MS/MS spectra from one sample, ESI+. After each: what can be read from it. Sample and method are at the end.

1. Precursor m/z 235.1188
70.0650: 37 C4H8N+ pyrrolinium (proline/pyrrolidine immonium), 71.0684: 19, 82.0524: 23, 83.0558: 11, 83.0603: 14 C4H7N2+ from *Cc1cnc[nH]1, 110.0712: 100 C5H8N3+ histidine immonium, 111.0682: 16, 111.0745: 75, 163.1059: 20, 208.1274: 13
Likely Cyclo(his-pro), O=C1C(Cc2cnc[nH]2)N=C(O)C2CCCN12 (C11H14N4O2, [M+H]+). Class: Carboxylic acids and derivatives. Confidence 0.83. Observed at 2.0 min.
Chance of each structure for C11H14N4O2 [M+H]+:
  83% Cyclo(his-pro), O=C1C(Cc2cnc[nH]2)N=C(O)C2CCCN12
  17% none of these

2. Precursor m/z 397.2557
84.0808: 15 C5H10N+, 86.0965: 5 C5H12N+, 110.0714: 51 C5H8N3+, 129.1023: 27 C6H13N2O+, 156.0769: 100 C6H10N3O2+, 231.1242: 5, 242.1864: 6 C12H24N3O2+, 251.1505: 4, 284.1718: 6 C12H22N5O3+, 397.2562: 27 precursor
[M+H]+ of C18H32N6O4; a weak lead is CC(C)CC(NC(=O)C(N)CCCCN)C(=O)NC(Cc1cnc[nH]1)C(=O)O or something close to it. Class: Polypeptides. Confidence 0.52. Observed at 2.0 min.
Chance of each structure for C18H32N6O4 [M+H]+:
  14% CC(C)CC(NC(=O)C(N)CCCCN)C(=O)NC(Cc1cnc[nH]1)C(=O)O
  12% CCC(C)C(NC(=O)C(N)CCCCN)C(=O)NC(Cc1cnc[nH]1)C(=O)O
  74% none of these

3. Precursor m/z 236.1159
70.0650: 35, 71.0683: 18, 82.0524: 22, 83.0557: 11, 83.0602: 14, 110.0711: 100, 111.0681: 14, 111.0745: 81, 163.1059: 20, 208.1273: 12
Low-mass fragments fit 110.0711 C5H8N3+, 83.0602 C4H7N2+, 70.0650 C4H8N+. Possible markers: 110.0711 (histidine immonium), 70.0650 (proline immonium). Observed at 2.0 min.

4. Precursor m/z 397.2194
110.0714: 100 C5H8N3+, 111.0748: 36, 147.0766: 10 C5H11N2O3+, 178.1341: 20 C10H16N3+, 179.1375: 24, 223.1557: 38 C11H19N4O+, 224.1590: 56, 251.1506: 28 C12H19N4O2+, 252.1538: 56, 261.1642: 8
[M+H]+ of C17H28N6O5; a weak lead is CCC(C)C(NC(=O)C(N)Cc1cnc[nH]1)C(=O)NC(CCC(N)=O)C(=O)O or something close to it. Class: Polypeptides. Confidence 0.51. Observed at 2.1 min.
Chance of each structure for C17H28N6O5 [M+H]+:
  14% CCC(C)C(NC(=O)C(N)Cc1cnc[nH]1)C(=O)NC(CCC(N)=O)C(=O)O
  86% none of these

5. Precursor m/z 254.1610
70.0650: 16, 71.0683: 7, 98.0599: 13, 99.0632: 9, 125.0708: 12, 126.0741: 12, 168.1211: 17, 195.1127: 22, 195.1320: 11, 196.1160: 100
Ion formula probably C11H20N5O2+. Some main peaks are unassigned, so the spectrum may be mixed. Observed at 2.2 min.

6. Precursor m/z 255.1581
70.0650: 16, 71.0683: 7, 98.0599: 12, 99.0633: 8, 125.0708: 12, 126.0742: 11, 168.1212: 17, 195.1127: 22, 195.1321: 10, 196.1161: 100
Low-mass fragments fit 70.0650 C4H8N+. Possible markers: 70.0650 (proline immonium). Observed at 2.2 min.

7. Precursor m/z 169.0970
70.0650: 100 C4H8N+, 72.0442: 15 C3H6NO+, 96.0806: 6 C6H10N+, 98.0599: 3, 120.0680: 2, 121.0759: 12 C7H9N2+, 133.0758: 5 C8H9N2+, 141.1021: 5 C7H13N2O+, 151.0864: 15 C8H11N2O+, 169.0970: 79 precursor
[M+H]+ of C8H12N2O2; best candidate, uncertain: Cyclo(-Ala-Pro), CC1N=C(O)C2CCCN2C1=O. Class: Carboxylic acids and derivatives. Confidence 0.69. Observed at 2.3 min.
Chance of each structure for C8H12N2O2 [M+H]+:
  69% Cyclo(-Ala-Pro), CC1N=C(O)C2CCCN2C1=O
  31% none of these

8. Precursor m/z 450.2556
70.0651: 11 C4H8N+, 112.0757: 5 C6H10NO+, 181.1336: 4 C10H17N2O+, 227.1392: 12 C11H19N2O3+, 288.2032: 9 C12H26N5O3+, 330.2139: 32 C14H28N5O4+, 337.1721: 6 C12H25N4O7+, 355.1867: 8 C17H27N2O6+, 414.2351: 7 C18H32N5O6+, 450.2561: 100 precursor
Ion formula probably C18H36N5O8+. Confidence 0.52. Observed at 2.3 min.

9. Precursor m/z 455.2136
70.0651: 20 C4H8N+, 82.0651: 24 C5H8N+, 84.0807: 49 C5H10N+, 229.1185: 24 C10H17N2O4+, 229.1337: 23 C14H17N2O+, 230.1217: 20, 275.1392: 100 C15H19N2O3+, 294.1815: 29 C15H24N3O3+, 372.1924: 44, 420.2135: 33
Likely formula C20H30N4O8 ([M+H]+, ion C20H31N4O8+). This scan alone may not settle the call. Confidence 0.81. Observed at 2.3 min.

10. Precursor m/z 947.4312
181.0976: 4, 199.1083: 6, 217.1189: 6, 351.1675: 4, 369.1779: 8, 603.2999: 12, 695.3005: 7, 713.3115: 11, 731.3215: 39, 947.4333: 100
Not annotated. Observed at 2.4 min.

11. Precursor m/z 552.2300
119.0493: 3, 136.0758: 43 C8H10NO+, 159.0766: 4, 187.0716: 3, 203.1028: 100 C8H15N2O4+, 305.1133: 5 C15H17N2O5+, 350.1348: 5 C16H20N3O6+, 366.1664: 10 C17H24N3O6+, 447.1877: 3, 552.2305: 5 precursor
[M+H]+ of C24H33N5O10; a weak lead is CC(NC(=O)C(N)CC(=O)O)C(=O)NC(Cc1ccc(O)cc1)C(=O)N1CCCC1C(=O)NC(CO)C(=O)O or something close to it. Class: Polypeptides. Confidence 0.55. Observed at 2.4 min.
Chance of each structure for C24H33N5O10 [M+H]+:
  55% CC(NC(=O)C(N)CC(=O)O)C(=O)NC(Cc1ccc(O)cc1)C(=O)N1CCCC1C(=O)NC(CO)C(=O)O
  45% none of these

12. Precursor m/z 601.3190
84.0806: 18 C5H10N+, 86.0962: 5 C5H12N+, 129.1021: 27 C6H13N2O+, 222.1234: 14 C11H16N3O2+, 240.1341: 18 C11H18N3O3+, 351.1661: 17 C16H23N4O5+, 369.1768: 24 C16H25N4O6+, 454.2656: 11, 482.2607: 40 C22H36N5O7+, 601.3198: 100 precursor
Likely formula C26H44N6O10 ([M+H]+, ion C26H45N6O10+). Class: Polypeptides. Confidence 0.87. Observed at 2.5 min.
Chance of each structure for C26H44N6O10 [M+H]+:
  12% CCC(C)C(NC(=O)C(CCC(=O)O)NC(=O)C(CCCCN)NC(=O)C1CCC(=O)N1)C(=O)NC(C(=O)O)C(C)O (in silico)
  88% none of these

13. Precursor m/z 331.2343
72.0806: 7 C4H10N+, 84.0806: 100 C5H10N+, 86.0963: 15 C5H12N+, 101.1072: 5 C5H13N2+, 129.1021: 98 C6H13N2O+, 197.1648: 17 C11H21N2O+, 203.1391: 5 C9H19N2O3+, 224.1756: 4 C12H22N3O+, 242.1864: 11 C12H24N3O2+, 331.2343: 41 precursor
[M+H]+ of C15H30N4O4; a weak lead is Lys-Ala-Leu, CC(C)CC(NC(=O)C(C)NC(=O)C(N)CCCCN)C(=O)O or something close to it. Class: Polypeptides. Confidence 0.52. Observed at 2.5 min.
Chance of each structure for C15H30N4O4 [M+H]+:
  30% Lys-Ala-Ile, CCC(C)C(NC(=O)C(C)NC(=O)C(N)CCCCN)C(=O)O
  12% Lys-Ala-Leu, CC(C)CC(NC(=O)C(C)NC(=O)C(N)CCCCN)C(=O)O
  5% Lys-Ile-Ala, CCC(C)C(NC(=O)C(N)CCCCN)C(=O)NC(C)C(=O)O
  53% none of these

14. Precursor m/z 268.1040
95.0605: 18 C5H7N2+, 110.0714: 100 C5H8N3+, 136.0619: 98 C5H6N5+, 137.0590: 31, 137.0653: 94, 148.0871: 38 C8H10N3+, 166.0614: 21 C7H8N3O2+, 193.1087: 32 C9H13N4O+, 221.1036: 55, 241.1120: 17
[M+H]+ of C10H13N5O4; a weak lead is Adenosine, Nc1ncnc2c1ncn2C1OC(CO)C(O)C1O or something close to it. Confidence 0.63. Observed at 2.5 min.
Chance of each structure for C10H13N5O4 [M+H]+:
  25% Adenosine, Nc1ncnc2c1ncn2C1OC(CO)C(O)C1O
  75% none of these

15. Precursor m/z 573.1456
97.0283: 64 C5H5O2+, 112.0504: 99 C4H6N3O+, 136.0617: 100 C5H6N5+, 226.0823: 10 C9H12N3O4+, 244.0929: 16 C9H14N3O5+, 348.0708: 72, 438.0916: 12, 444.0921: 18 C15H19N5O9P+, 462.1027: 44 C15H21N5O10P+, 573.1461: 29 precursor
[M+H]+ of C19H25N8O11P; a weak lead is Nc1ccn(C2OC(CO)C(O)C2OP(=O)(O)OCC2OC(n3cnc4c(N)ncnc43)C(O)C2O)c(=O)n1 or something close to it. Class: Pyrimidine nucleotides. Confidence 0.53. Observed at 2.6 min.
Chance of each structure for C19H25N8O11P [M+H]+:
  30% Nc1ccn(C2OC(COP(=O)(O)OC3C(CO)OC(n4cnc5c(N)ncnc54)C3O)C(O)C2O)c(=O)n1
  14% Nc1ccn(C2OC(CO)C(O)C2OP(=O)(O)OCC2OC(n3cnc4c(N)ncnc43)C(O)C2O)c(=O)n1
  12% CpA, Nc1ccn(C2OC(CO)C(OP(=O)(O)OCC3OC(n4cnc5c(N)ncnc54)C(O)C3O)C2O)c(=O)n1
  7% Nc1ccn(C2OC(COP(=O)(O)OC3C(O)C(CO)OC3n3cnc4c(N)ncnc43)C(O)C2O)c(=O)n1
  37% none of these

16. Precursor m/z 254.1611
70.0650: 17 C4H8N+, 98.0599: 14 C5H8NO+, 122.0963: 4, 125.0708: 17 C6H9N2O+, 167.1178: 18 C9H15N2O+, 194.1287: 11 C10H16N3O+, 195.1127: 100 C10H15N2O2+, 237.1345: 5 C11H17N4O2+, 254.1610: 73 precursor
[M+H]+ of C11H19N5O2; a weak lead is Verpacamide A, NC(N)=NCCCC1NC(=O)C2CCCN2C1=O or something close to it. Class: Carboxylic acids and derivatives. Confidence 0.60. Observed at 2.7 min.
Chance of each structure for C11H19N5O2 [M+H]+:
  60% Verpacamide A, NC(N)=NCCCC1NC(=O)C2CCCN2C1=O
  40% none of these

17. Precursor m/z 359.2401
70.0650: 21 C4H8N+, 86.0962: 17 C5H12N+, 112.0867: 8 C5H10N3+, 175.1189: 12 C6H15N4O2+, 183.1239: 6 C8H15N4O+, 229.1295: 7 C9H17N4O3+, 246.1561: 8 C9H20N5O3+, 253.1658: 6 C12H21N4O2+, 288.2031: 12 C12H26N5O3+, 359.2405: 100 precursor
[M+H]+ of C15H30N6O4; a weak lead is Arg-Ala-Ile, CCC(C)C(NC(=O)C(C)NC(=O)C(N)CCCN=C(N)N)C(=O)O or something close to it. Class: Polypeptides. This scan alone may not settle the call. Confidence 0.51. Observed at 2.7 min.
Chance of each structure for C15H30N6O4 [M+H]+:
  25% Arg-Ala-Ile, CCC(C)C(NC(=O)C(C)NC(=O)C(N)CCCN=C(N)N)C(=O)O
  3% Arg-Ala-Leu, CC(C)CC(NC(=O)C(C)NC(=O)C(N)CCCN=C(N)N)C(=O)O
  72% none of these

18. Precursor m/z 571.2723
143.0453: 5 C5H7N2O3+, 185.0560: 12, 187.1080: 100 C8H15N2O3+, 240.0981: 5 C10H14N3O4+, 268.0930: 26 C11H14N3O5+, 286.1036: 17 C11H16N3O6+, 339.1666: 8 C15H23N4O5+, 357.1772: 5 C15H25N4O6+, 367.1617: 30 C16H23N4O6+, 385.1722: 17 C16H25N4O7+
Likely formula C24H38N6O10 ([M+H]+, ion C24H39N6O10+). Confidence 0.83. Observed at 2.7 min.

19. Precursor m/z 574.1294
97.0284: 12 C5H5O2+, 136.0619: 100 C5H6N5+, 227.0665: 3, 268.1043: 8 C10H14N5O4+, 348.0709: 7, 462.1030: 2, 574.1306: 22 precursor
[M+H]+ of C19H24N7O12P; a weak lead is Nc1ncnc2c1ncn2C1OC(COP(=O)(O)OCC2OC(n3ccc(=O)[nH]c3=O)C(O)C2O)C(O)C1O or something close to it. Confidence 0.51. Observed at 2.7 min.
Chance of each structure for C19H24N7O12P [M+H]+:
  16% Nc1ncnc2c1ncn2C1OC(CO)C(OP(=O)(O)OCC2OC(n3ccc(=O)[nH]c3=O)C(O)C2O)C1O
  7% Uridylyladenosine, Nc1ncnc2c1ncn2C1OC(COP(=O)(O)OC2C(CO)OC(n3ccc(=O)[nH]c3=O)C2O)C(O)C1O
  3% Nc1ncnc2c1ncn2C1OC(COP(=O)(O)OCC2OC(n3ccc(=O)[nH]c3=O)C(O)C2O)C(O)C1O
  74% none of these

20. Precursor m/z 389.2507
70.0650: 23 C4H8N+, 86.0963: 6 C5H12N+, 112.0868: 8 C5H10N3+, 157.1082: 5 C6H13N4O+, 225.1710: 13 C11H21N4O+, 270.1925: 5 C12H24N5O2+, 276.1666: 12 C10H22N5O4+, 288.2031: 7 C12H26N5O3+, 372.2245: 5 C16H30N5O5+, 389.2513: 100 precursor
[M+H]+ of C16H32N6O5; a weak lead is Arg-Thr-Ile, CCC(C)C(NC(=O)C(NC(=O)C(N)CCCN=C(N)N)C(C)O)C(=O)O or something close to it. Class: Polypeptides. Confidence 0.50. Observed at 2.8 min.

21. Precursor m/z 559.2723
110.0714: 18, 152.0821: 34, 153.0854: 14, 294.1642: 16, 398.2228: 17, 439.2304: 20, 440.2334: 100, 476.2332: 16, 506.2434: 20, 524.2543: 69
Ion formula probably C23H39N6O10+. This scan alone may not settle the call. Observed at 2.9 min.

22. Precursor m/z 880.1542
97.0283: 13 C5H5O2+, 136.0618: 100 C5H6N5+, 227.0663: 9 C9H11N2O5+, 268.1041: 13, 307.0327: 5, 348.0706: 7, 574.1300: 39, 654.0959: 12, 862.1443: 10 C28H34N9O19P2+, 880.1551: 25 precursor
[M+H]+ of C28H35N9O20P2; a weak lead is Nc1ncnc2c1ncn2C1OC(CO)C(OP(=O)(O)OCC2OC(n3ccc(=O)[nH]c3=O)C(O)C2OP(=O)(O)OCC2OC(n3ccc(=O)[nH]c3=O)C(O)C2O)C1O or something close to it. Class: Pyrimidine nucleotides. Confidence 0.52. Observed at 2.9 min.
Chance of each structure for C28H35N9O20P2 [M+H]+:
  30% Nc1ncnc2c1ncn2C1OC(COP(=O)(O)OC2C(COP(=O)(O)OC3C(CO)OC(n4ccc(=O)[nH]c4=O)C3O)OC(n3ccc(=O)[nH]c3=O)C2O)C(O)C1O
  28% Nc1ncnc2c1ncn2C1OC(CO)C(OP(=O)(O)OCC2OC(n3ccc(=O)[nH]c3=O)C(O)C2OP(=O)(O)OCC2OC(n3ccc(=O)[nH]c3=O)C(O)C2O)C1O
  3% Nc1ncnc2c1ncn2C1OC(COP(=O)(O)OC2C(CO)OC(n3ccc(=O)[nH]c3=O)C2O)C(OP(=O)(O)OCC2OC(n3ccc(=O)[nH]c3=O)C(O)C2O)C1O
  39% none of these

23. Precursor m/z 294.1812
84.0806: 83 C5H10N+, 93.0697: 3, 101.1072: 5 C5H13N2+, 103.0541: 10 C8H7+, 120.0806: 100 C8H10N+, 129.1021: 49 C6H13N2O+, 130.0861: 40 C6H12NO2+, 147.1127: 49 C6H15N2O2+, 276.1708: 6 C15H22N3O2+, 294.1815: 40 precursor
Likely phenylalanyllysine, NCCCCC(NC(=O)C(N)Cc1ccccc1)C(=O)O or a close isomer (C15H23N3O3, [M+H]+). Class: Carboxylic acids and derivatives. Confidence 0.73. Observed at 3.0 min.
Chance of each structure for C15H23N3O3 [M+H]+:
  73% phenylalanyllysine, NCCCCC(NC(=O)C(N)Cc1ccccc1)C(=O)O
  27% none of these

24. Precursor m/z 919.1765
97.0284: 15 C5H5O2+, 136.0619: 67 C5H6N5+, 268.1043: 10, 403.0545: 6, 421.0649: 4, 574.1302: 23, 654.0961: 4, 750.1169: 8, 768.1278: 100, 919.1769: 8 precursor
[M+H]+ of C29H36N12O19P2; a weak lead is Nc1nc2c(ncn2C2OC(COP(=O)(O)OC3C(COP(=O)(O)OC4C(CO)OC(n5cnc6c(N)ncnc65)C4O)OC(n4ccc(=O)[nH]c4=O)C3O)C(O)C2O)c(=O)[nH]1 or something close to it. Class: Pyrimidine nucleotides. Confidence 0.52. Observed at 3.0 min.
Chance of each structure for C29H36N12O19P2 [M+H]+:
  18% Nc1nc2c(ncn2C2OC(COP(=O)(O)OC3C(COP(=O)(O)OC4C(CO)OC(n5cnc6c(N)ncnc65)C4O)OC(n4ccc(=O)[nH]c4=O)C3O)C(O)C2O)c(=O)[nH]1
  82% none of these

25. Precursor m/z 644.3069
84.0808: 15 C5H10N+, 129.1024: 16 C6H13N2O+, 147.1129: 15 C6H15N2O2+, 226.1553: 14 C11H20N3O2+, 244.1659: 57 C11H22N3O3+, 245.1692: 34, 266.1139: 10, 330.1125: 34, 331.1152: 29, 581.3130: 100
Likely formula C27H45N7O9S ([M+H]+, ion C27H46N7O9S+). Confidence 0.78. Observed at 3.1 min.
Chance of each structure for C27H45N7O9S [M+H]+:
  12% CC(NC(=O)C1CCC(=O)N1)C(=O)NC(CCS(C)=O)C(=O)NC(C)C(=O)N1CCCC1C(=O)NC(CCCCN)C(=O)O (in silico)
  88% none of these

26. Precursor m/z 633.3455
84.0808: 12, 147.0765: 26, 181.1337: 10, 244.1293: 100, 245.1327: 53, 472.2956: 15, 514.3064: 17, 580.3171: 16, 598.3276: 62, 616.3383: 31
Low-mass fragments fit 147.0765 C5H11N2O3+, 84.0808 C5H10N+. Observed at 3.1 min.

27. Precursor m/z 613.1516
97.0283: 44 C5H5O2+, 136.0617: 100 C5H6N5+, 152.0566: 50 C5H6N5O+, 232.0828: 9 C10H10N5O2+, 244.1292: 7 C10H18N3O4+, 348.0704: 91, 444.0916: 21, 462.1020: 52, 478.0971: 21, 613.1512: 30 precursor
Likely formula C20H25N10O11P ([M+H]+, ion C20H26N10O11P+). Class: Purine nucleotides. Confidence 0.94. Observed at 3.2 min.
Chance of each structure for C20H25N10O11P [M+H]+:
  14% Nc1nc2c(ncn2C2OC(CO)C(OP(=O)(O)OCC3OC(n4cnc5c(N)ncnc54)C(O)C3O)C2O)c(=O)[nH]1
  10% Nc1nc2c(ncn2C2OC(CO)C(O)C2OP(=O)(O)OCC2OC(n3cnc4c(N)ncnc43)C(O)C2O)c(=O)[nH]1
  8% Nc1nc2c(ncn2C2OC(COP(=O)(O)OC3C(CO)OC(n4cnc5c(N)ncnc54)C3O)C(O)C2O)c(=O)[nH]1
  68% none of these

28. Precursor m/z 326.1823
70.0652: 12 C4H8N+, 98.0601: 12 C5H8NO+, 125.0711: 14 C6H9N2O+, 167.1181: 18 C9H15N2O+, 194.1291: 5 C10H16N3O+, 195.1131: 99 C10H15N2O2+, 212.1397: 6 C10H18N3O2+, 238.1189: 17 C11H16N3O3+, 308.1721: 8 C14H22N5O3+, 326.1828: 100 precursor
Likely formula C14H23N5O4 ([M+H]+, ion C14H24N5O4+). Class: Carboxylic acids and derivatives. Confidence 0.87. Observed at 3.2 min.

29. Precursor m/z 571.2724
74.0601: 4, 185.0559: 13 C7H9N2O4+, 187.1079: 100 C8H15N2O3+, 240.0982: 5 C10H14N3O4+, 258.1087: 4, 268.0931: 25 C11H14N3O5+, 286.1036: 15 C11H16N3O6+, 339.1667: 5 C15H23N4O5+, 367.1618: 23 C16H23N4O6+, 385.1723: 12 C16H25N4O7+
Likely formula C24H38N6O10 ([M+H]+, ion C24H39N6O10+). Confidence 0.83. Observed at 3.2 min.

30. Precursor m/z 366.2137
86.0964: 13 C5H12N+, 110.0713: 87 C5H8N3+, 166.0611: 60 C7H8N3O2+, 178.1339: 12 C10H16N3+, 223.1554: 17 C11H19N4O+, 234.1238: 38 C12H16N3O2+, 235.1190: 13 C11H15N4O2+, 251.1503: 100 C12H19N4O2+, 253.1295: 8 C11H17N4O3+, 366.2138: 15 precursor
[M+H]+ of C17H27N5O4; a weak lead is CC(C)CC(N)C(=O)NC(Cc1cnc[nH]1)C(=O)N1CCCC1C(=O)O or something close to it. Confidence 0.53. Observed at 3.3 min.
Chance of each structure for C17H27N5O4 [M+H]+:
  39% CC(C)CC(N)C(=O)NC(Cc1cnc[nH]1)C(=O)N1CCCC1C(=O)O
  17% CCC(C)C(N)C(=O)NC(Cc1cnc[nH]1)C(=O)N1CCCC1C(=O)O
  44% none of these

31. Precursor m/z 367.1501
110.0712: 56, 144.0807: 37 C10H10N+, 146.0599: 63 C9H8NO+, 156.0807: 34 C11H10N+, 166.0610: 30, 188.0705: 69 C11H10NO2+, 229.0971: 100 C13H13N2O2+, 252.1534: 59, 332.1129: 55 C17H18NO6+, 349.1395: 67 C17H21N2O6+
[M+H]+ of C17H22N2O7; best candidate, uncertain: 1-beta-D-Glucopyranosyl-L-tryptophan, NC(Cc1cn(C2OC(CO)C(O)C(O)C2O)c2ccccc12)C(=O)O. Class: Nucleoside and nucleotide analogues. Confidence 0.66. Observed at 3.3 min.
Chance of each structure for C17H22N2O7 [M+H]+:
  66% 1-beta-D-Glucopyranosyl-L-tryptophan, NC(Cc1cn(C2OC(CO)C(O)C(O)C2O)c2ccccc12)C(=O)O
  9% Tryptophan 2-C-mannoside, NC(Cc1c(C2OC(CO)C(O)C(O)C2O)[nH]c2ccccc12)C(=O)O
  25% none of these

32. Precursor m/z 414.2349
70.0652: 49 C4H8N+, 72.0808: 16 C4H10N+, 127.0867: 36 C6H11N2O+, 143.1181: 15 C7H15N2O+, 155.0816: 37 C7H11N2O2+, 187.1079: 58 C8H15N2O3+, 244.1294: 100 C10H18N3O4+, 353.1823: 10 C16H25N4O5+, 396.2245: 11 C18H30N5O5+, 414.2353: 21 precursor
Likely CC(N)C(=O)NC(C(=O)NCC(=O)N1CCCC1C(=O)NC(C)C(=O)O)C(C)C or a close isomer (C18H31N5O6, [M+H]+). Class: Polypeptides. Confidence 0.72. Observed at 3.4 min.
Chance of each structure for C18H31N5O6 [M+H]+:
  72% CC(N)C(=O)NC(C(=O)NCC(=O)N1CCCC1C(=O)NC(C)C(=O)O)C(C)C
  28% none of these

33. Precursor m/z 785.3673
227.1030: 13, 324.1559: 22, 409.2453: 9, 437.2400: 12, 522.2202: 10 C23H32N5O9+, 552.2674: 12, 569.2938: 100, 635.3043: 10 C29H43N6O10+, 653.3146: 19 C29H45N6O11+, 785.3679: 31 precursor
Likely formula C33H52N8O14 ([M+H]+, ion C33H53N8O14+). Confidence 0.80. Observed at 3.4 min.

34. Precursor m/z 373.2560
70.0651: 32 C4H8N+, 72.0807: 23 C4H10N+, 86.0964: 21 C5H12N+, 112.1120: 18 C7H14N+, 127.0866: 21 C6H11N2O+, 155.0815: 23 C7H11N2O2+, 239.1504: 15 C11H19N4O2+, 268.1657: 17 C13H22N3O3+, 274.1876: 67 C11H24N5O3+, 373.2562: 100 precursor
Likely formula C16H32N6O4 ([M+H]+, ion C16H33N6O4+). Confidence 0.76. Observed at 3.4 min.
Chance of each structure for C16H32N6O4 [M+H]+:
  14% Val-Arg-Val, CC(C)C(N)C(=O)NC(CCCN=C(N)N)C(=O)NC(C(=O)O)C(C)C
  8% Val-Val-Arg, CC(C)C(N)C(=O)NC(C(=O)NC(CCCN=C(N)N)C(=O)O)C(C)C
  4% CCCC(NC(=O)C(N)C(C)C)C(=O)NC(CCCNC(=N)N)C(=O)O (in silico)
  74% none of these

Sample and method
Acquired on: Orbitrap Fusion Lumos
Preparation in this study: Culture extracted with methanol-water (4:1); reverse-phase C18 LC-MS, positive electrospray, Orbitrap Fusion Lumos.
Sample metadata: run type: medium control; extract: methanol-water (4:1); treatment: cholic acid and deoxycholic acid without GR-7; material: culture; method: C18 reverse phase, positive ESI, Orbitrap Fusion Lumos
Study: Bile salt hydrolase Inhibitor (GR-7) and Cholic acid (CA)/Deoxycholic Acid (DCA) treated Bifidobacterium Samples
